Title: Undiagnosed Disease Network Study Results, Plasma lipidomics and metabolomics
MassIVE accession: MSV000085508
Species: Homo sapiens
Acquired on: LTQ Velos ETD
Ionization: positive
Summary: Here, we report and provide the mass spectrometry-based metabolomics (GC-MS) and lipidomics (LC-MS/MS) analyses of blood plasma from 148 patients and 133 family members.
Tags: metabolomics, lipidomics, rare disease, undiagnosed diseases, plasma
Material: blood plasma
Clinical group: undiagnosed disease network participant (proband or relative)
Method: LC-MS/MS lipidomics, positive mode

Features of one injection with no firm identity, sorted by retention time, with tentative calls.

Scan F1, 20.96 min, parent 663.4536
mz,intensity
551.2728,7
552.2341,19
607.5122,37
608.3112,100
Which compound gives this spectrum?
Ion formula C42H64O4P+; adduct and structure open. A better scan would help confirm this. Much of the strong signal is not assigned to this ion.

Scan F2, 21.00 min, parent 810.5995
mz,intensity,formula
184.0342,53,
625.5467,3,
626.5211,17,
627.5187,5,
749.7303,13,
750.5229,100,C43H75O8P+•
751.4635,29,
What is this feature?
Best ion formula, uncertain: C46H85NO8P+. A better scan would help confirm this. Estimated probability 0.85.

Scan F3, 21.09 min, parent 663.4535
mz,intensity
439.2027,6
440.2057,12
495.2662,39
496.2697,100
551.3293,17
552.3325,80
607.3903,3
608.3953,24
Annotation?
[M+H]+ of C42H63O4P, probably Tris(2,4-di-tert-butylphenyl)phosphate, CC(C)(C)c1ccc(OP(=O)(Oc2ccc(C(C)(C)C)cc2C(C)(C)C)Oc2ccc(C(C)(C)C)cc2C(C)(C)C)c(C(C)(C)C)c1.

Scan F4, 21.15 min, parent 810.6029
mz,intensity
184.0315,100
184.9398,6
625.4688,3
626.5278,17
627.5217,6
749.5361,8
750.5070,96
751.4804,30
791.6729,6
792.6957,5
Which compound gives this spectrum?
Best ion formula, uncertain: C46H85NO8P+. A better scan would help confirm this. Much of the strong signal is not assigned to this ion.

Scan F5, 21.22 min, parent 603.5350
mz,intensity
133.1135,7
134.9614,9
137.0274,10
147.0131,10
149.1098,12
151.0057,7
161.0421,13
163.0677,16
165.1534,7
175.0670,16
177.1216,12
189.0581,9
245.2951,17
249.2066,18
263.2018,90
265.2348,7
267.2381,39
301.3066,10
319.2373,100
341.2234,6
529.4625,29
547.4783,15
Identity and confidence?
Best ion formula, uncertain: C39H71O4+. A better scan would help confirm this. Much of the strong signal is not assigned to this ion.

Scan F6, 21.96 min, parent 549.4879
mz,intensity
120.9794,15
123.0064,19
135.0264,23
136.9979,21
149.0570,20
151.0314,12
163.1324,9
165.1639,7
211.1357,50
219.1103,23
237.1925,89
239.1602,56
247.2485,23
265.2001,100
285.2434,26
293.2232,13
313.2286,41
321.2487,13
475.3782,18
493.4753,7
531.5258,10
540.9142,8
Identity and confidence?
Ion formula C35H65O4+; adduct and structure open. A better scan would help confirm this. Much of the strong signal is not assigned to this ion.

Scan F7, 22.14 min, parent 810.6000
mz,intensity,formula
146.9819,72,C2H5NaO4P+
184.0734,15,
467.2520,4,C23H41NaO6P+
504.3453,2,
506.3595,2,
605.5508,39,
626.5739,3,
627.5320,100,
750.5699,4,
751.5245,72,C41H77NaO8P+
810.5987,50,C44H86NNaO8P+ precursor
What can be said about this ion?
Best ion formula, uncertain: C44H86NNaO8P+. A better scan would help confirm this. Estimated probability 0.81.

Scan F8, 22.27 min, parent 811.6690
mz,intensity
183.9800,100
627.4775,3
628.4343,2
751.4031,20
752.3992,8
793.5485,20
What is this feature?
Ion C47H92N2O6P+, likely [M+H]+ of C47H91N2O6P; structure open. Likely class: Sphingolipids. A better scan would help confirm this. Estimated probability 0.76.

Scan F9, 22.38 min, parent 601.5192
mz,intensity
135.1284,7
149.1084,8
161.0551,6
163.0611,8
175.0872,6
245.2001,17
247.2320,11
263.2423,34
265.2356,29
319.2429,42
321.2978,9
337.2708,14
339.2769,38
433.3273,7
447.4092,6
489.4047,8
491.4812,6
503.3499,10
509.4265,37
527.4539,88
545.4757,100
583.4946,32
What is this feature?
Best ion formula, uncertain: C39H69O4+. Much of the strong signal is not assigned to this ion.

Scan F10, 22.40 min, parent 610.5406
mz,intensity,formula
263.2340,5,
311.2503,17,
313.2604,100,
331.1328,3,
337.2628,44,C20H35NO3+•
339.2538,18,C20H35O4+
355.0634,4,
575.4614,77,
591.6724,2,
592.6095,6,
593.4821,26,
Best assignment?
Best ion formula, uncertain: C37H72NO5+. A better scan would help confirm this. Estimated probability 0.79.

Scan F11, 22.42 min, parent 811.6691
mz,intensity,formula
184.0008,100,C3H7NO6P+
627.4868,4,
628.4868,2,
751.4083,22,
752.4534,11,
793.5641,19,
What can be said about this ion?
Probably SM 42:3;O2, C47H91N2O6P, as [M+H]+. A better scan would help confirm this. Estimated probability 0.74.

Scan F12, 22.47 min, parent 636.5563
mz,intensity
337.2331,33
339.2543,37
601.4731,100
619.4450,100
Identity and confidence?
Ion formula C39H74NO5+; adduct and structure open. A better scan would help confirm this. Much of the strong signal is not assigned to this ion.

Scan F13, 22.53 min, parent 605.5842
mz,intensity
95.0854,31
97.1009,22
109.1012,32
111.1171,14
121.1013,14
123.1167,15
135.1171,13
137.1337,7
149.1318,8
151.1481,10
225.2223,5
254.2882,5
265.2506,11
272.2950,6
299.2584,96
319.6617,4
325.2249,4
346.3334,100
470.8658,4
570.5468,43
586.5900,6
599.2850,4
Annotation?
Losses from the precursor: H2O + NH3 to 570.5468. By mass alone: 151.1481 C11H19+, 149.1318 C11H17+, 135.1171 C10H15+, 123.1167 C9H15+, 121.1013 C9H13+, 111.1171 C8H15+, 109.1012 C8H13+, 97.1009 C7H13+, 95.0854 C7H11+.

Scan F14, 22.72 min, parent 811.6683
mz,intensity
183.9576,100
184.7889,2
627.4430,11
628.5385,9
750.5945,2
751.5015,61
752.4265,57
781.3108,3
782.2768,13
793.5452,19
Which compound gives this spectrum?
Best ion formula, uncertain: C47H92N2O6P+. A better scan would help confirm this. Much of the strong signal is not assigned to this ion.

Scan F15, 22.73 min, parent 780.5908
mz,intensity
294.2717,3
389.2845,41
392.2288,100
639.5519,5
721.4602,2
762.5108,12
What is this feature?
Ion formula C45H83NO7P+; adduct and structure open. A better scan would help confirm this.

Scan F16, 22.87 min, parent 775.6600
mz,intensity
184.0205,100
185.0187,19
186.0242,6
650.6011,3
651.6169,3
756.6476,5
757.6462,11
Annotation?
Best ion formula, uncertain: C44H90N2O6P+. What was isolated is the M+2 isotope of that ion.

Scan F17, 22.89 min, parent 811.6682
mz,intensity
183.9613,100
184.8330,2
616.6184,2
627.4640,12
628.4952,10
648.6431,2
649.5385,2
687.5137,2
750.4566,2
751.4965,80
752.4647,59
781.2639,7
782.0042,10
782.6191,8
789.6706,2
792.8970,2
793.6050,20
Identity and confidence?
Best ion formula, uncertain: C47H92N2O6P+. A better scan would help confirm this. Much of the strong signal is not assigned to this ion.

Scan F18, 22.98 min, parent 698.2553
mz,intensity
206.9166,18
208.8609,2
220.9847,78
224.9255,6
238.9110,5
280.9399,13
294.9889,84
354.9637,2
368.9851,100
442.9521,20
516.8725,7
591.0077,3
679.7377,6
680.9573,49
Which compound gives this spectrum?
Likely siloxane background ion. A better scan would help confirm this. Estimated probability 0.93.

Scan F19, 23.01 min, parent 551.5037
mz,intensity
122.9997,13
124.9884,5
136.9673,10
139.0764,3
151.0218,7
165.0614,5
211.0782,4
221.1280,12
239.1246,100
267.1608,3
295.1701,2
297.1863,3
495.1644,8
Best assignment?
Ion formula C35H67O4+; adduct and structure open. A better scan would help confirm this. Much of the strong signal is not assigned to this ion.

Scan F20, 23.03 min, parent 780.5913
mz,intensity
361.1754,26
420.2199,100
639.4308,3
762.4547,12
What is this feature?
A weak lead: PE 40:3, C45H84NO8P, [M+H-H2O]+. A better scan would help confirm this. Estimated probability 0.62.

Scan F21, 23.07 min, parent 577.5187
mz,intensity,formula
121.0026,4,
123.0373,7,
135.0274,13,
137.0417,7,
139.0180,2,
149.0510,9,
151.0593,8,
163.0718,5,
165.0925,8,
177.1824,3,
191.0956,2,
221.1566,6,
239.1494,46,
240.1541,4,
247.2173,25,
265.2166,100,C17H29O2+
266.1395,9,
297.2189,3,
313.2523,18,C22H33O+
321.2541,17,
503.5278,11,
559.4470,3,
Identity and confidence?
Ion C37H69O4+, likely [M+H-H2O]+ of C37H70O5; structure open. Likely class: Glycerolipids. A better scan would help confirm this. Estimated probability 0.88.

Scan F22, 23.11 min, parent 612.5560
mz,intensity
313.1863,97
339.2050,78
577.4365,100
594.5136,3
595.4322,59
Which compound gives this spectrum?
Ion formula C37H74NO5+; adduct and structure open. A better scan would help confirm this. Much of the strong signal is not assigned to this ion.
